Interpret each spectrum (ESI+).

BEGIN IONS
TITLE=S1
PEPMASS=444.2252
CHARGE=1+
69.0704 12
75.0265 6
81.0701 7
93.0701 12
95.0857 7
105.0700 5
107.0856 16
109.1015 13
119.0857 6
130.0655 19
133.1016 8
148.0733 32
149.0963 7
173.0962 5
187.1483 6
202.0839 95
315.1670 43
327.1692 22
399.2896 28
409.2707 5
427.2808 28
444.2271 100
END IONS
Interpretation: Tentative composition C25H31N3NaO3+. This scan alone may not settle the call. Eluted at 4.9 min.

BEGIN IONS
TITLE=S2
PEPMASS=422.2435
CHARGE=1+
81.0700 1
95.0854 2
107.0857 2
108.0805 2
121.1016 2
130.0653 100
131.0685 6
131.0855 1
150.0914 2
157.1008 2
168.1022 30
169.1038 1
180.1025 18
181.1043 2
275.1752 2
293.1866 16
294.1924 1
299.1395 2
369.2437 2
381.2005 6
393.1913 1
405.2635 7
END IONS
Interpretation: Main product ions: 293.1866 C16H25N2O3+, 180.1025 C10H14NO2+, 168.1022 C9H14NO2+, 130.0653 C9H8N+. Ion C25H32N3O3+, likely [M+H]+ of C25H31N3O3; structure open. Eluted at 4.9 min.

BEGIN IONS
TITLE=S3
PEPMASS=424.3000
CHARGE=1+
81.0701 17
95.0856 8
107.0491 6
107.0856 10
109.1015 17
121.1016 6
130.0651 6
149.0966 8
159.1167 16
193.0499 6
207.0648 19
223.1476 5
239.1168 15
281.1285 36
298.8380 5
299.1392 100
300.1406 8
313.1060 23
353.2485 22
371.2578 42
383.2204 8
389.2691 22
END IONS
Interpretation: Small ions: 159.1167 C12H15+, 149.0966 C10H13O+, 121.1016 C9H13+, 109.1015 C8H13+, 107.0856 C8H11+, 107.0491 C7H7O+, 95.0856 C7H11+, 81.0701 C6H9+. Eluted at 4.9 min.

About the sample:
Organism or sample type: Rattus norvegicus
Instrument: Q Exactive
Study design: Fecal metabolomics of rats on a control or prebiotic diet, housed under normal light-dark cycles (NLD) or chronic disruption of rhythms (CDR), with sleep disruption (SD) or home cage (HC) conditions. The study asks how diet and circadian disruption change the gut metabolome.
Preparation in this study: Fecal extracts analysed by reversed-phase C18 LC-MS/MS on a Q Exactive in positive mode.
Sample metadata: material: feces; setting: chronic disruption of rhythms; treatment: control diet
Project: ONR Primary - Rat - fecal
